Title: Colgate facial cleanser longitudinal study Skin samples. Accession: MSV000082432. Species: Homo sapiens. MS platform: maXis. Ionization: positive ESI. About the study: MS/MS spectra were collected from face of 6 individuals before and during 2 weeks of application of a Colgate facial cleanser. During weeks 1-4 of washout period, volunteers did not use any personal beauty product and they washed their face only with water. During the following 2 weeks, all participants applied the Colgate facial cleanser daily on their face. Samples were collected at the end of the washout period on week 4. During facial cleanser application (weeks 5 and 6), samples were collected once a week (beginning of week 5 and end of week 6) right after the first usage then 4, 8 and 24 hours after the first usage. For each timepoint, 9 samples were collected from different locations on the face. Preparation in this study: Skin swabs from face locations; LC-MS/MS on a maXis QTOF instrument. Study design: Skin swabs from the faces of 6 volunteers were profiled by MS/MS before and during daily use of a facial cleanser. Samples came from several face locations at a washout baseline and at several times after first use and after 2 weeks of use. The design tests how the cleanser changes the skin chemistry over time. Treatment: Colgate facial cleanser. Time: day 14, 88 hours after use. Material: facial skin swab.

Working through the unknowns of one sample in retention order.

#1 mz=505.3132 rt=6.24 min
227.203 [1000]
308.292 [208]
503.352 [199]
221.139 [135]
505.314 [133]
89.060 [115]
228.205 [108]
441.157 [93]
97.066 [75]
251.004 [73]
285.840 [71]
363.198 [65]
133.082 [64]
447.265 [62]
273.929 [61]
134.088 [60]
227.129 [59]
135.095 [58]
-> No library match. No confident formula. Fragments with one fitting formula: 97.066 C6H9O+, 89.060 C4H9O2+.

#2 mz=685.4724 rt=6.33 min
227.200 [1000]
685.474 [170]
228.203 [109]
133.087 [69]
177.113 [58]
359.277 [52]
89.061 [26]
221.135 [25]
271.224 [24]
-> [M+H]+ of C34H68O13; probably CCCCCCCCCCCC(=O)OCCOCCOCCOCCOCCOCCOCCOCCOCCOCCOCCO or a near isomer. (p = 0.73).
Structure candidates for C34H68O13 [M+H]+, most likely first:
- CCCCCCCCCCCC(=O)OCCOCCOCCOCCOCCOCCOCCOCCOCCOCCOCCO: 0.73
- not listed: 0.27
Peaks:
- 133.087 C6H13O3+
- 177.113 C8H17O4+
- 227.200 C14H27O2+
- 359.277 C20H39O5+
- 685.474 C34H69O13+ precursor

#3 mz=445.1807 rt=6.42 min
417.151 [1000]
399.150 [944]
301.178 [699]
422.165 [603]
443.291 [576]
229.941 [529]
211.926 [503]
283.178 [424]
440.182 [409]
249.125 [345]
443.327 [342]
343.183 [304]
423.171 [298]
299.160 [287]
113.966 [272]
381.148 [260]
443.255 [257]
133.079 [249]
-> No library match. No confident formula. Precursor loses C2H4 to 417.151.

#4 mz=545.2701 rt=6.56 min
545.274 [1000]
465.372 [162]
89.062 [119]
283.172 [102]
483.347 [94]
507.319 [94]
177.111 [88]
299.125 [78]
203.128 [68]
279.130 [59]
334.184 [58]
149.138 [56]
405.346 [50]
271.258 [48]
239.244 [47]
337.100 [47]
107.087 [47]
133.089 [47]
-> Ion formula probably C26H37N6O7+. The call may need more than this one scan. (p = 0.52).
Peaks:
- 149.138 C5H17N4O+
- 279.130 C9H19N4O6+
- 283.172 C8H23N6O5+
- 334.184 C15H28NO7+
- 337.100 C15H17N2O7+
- 545.274 C26H37N6O7+ precursor

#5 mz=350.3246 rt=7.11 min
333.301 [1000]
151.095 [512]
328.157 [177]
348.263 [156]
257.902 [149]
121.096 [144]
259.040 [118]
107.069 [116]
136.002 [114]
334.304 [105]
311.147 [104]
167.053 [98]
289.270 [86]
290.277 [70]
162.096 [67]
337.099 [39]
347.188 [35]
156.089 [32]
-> [M+NH4]+ of C19H40O4; probably 2-[2-(2-tridecoxyethoxy)ethoxy]ethanol, CCCCCCCCCCCCCOCCOCCOCCO or a near isomer. Much of the strong signal is not assigned to this ion.

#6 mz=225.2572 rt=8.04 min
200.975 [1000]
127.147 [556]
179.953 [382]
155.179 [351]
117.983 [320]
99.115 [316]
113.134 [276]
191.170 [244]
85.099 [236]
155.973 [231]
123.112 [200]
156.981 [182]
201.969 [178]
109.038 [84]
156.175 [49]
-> Ion formula probably C16H33+. Much of the strong signal is not assigned to this ion.

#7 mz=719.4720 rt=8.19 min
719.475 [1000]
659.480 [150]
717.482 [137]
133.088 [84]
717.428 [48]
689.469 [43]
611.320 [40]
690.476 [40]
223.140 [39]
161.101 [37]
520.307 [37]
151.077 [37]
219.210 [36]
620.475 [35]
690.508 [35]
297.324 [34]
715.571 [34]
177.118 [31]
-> Ion formula probably C36H72KO11+. Another ion of the same compound would help confirm this.

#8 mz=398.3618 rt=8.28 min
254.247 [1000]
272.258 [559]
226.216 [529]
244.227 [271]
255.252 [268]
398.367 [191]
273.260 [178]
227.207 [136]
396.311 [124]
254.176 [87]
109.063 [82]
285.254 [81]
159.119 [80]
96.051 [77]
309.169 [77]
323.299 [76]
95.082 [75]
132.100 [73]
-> Ion formula probably C24H48NO3+. (p = 0.88).
Peaks:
- 226.216 C14H28NO+
- 244.227 C14H30NO2+
- 254.247 C16H32NO+
- 272.258 C16H34NO2+

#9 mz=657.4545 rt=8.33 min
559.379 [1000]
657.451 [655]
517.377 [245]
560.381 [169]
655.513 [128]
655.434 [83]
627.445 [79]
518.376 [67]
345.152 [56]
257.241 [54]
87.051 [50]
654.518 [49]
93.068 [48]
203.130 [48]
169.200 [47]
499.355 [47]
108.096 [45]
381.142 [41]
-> Ion formula probably C36H65O10+.
Peaks:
- 345.152 C16H25O8+
- 517.377 C28H53O8+
- 559.379 C30H55O9+
- 627.445 C35H63O9+
- 657.451 C36H65O10+ precursor

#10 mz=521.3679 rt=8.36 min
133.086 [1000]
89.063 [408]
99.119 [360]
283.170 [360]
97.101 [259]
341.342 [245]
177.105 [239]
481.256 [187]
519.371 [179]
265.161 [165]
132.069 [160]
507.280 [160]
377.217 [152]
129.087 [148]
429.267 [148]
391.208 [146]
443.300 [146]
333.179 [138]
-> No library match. No confident formula. Fragments with one fitting formula: 97.101 C7H13+.

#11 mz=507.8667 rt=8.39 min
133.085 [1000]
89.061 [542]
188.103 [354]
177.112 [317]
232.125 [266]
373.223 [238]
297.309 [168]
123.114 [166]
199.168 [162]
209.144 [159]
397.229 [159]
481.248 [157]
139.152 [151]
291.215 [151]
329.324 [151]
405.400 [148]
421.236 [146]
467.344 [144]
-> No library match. No confident formula. Fragments with one fitting formula: 89.061 C4H9O2+. Possible markers: 89.061 (polyethylene glycol unit).

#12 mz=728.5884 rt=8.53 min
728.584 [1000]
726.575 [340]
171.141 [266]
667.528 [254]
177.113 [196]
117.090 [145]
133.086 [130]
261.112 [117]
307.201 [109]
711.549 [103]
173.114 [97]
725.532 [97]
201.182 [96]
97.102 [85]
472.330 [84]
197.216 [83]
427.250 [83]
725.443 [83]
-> Ion formula probably C38H82NO11+.

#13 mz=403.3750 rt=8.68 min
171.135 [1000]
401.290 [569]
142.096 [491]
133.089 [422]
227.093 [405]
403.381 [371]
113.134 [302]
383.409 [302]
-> Ion formula probably C24H51O4+. This scan alone may not settle the call. Much of the strong signal is not assigned to this ion.

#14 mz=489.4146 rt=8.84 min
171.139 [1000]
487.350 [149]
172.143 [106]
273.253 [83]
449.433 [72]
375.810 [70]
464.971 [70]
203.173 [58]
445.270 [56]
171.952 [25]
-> Ion formula probably C28H57O6+. (p = 0.68).
Peaks:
- 171.139 C10H19O2+

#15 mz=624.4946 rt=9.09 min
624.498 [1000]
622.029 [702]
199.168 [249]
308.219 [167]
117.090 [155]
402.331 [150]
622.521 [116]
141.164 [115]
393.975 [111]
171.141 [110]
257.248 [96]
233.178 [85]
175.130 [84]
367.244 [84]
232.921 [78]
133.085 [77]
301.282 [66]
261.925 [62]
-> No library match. No confident formula. Fragments with one fitting formula: 141.164 C10H21+.
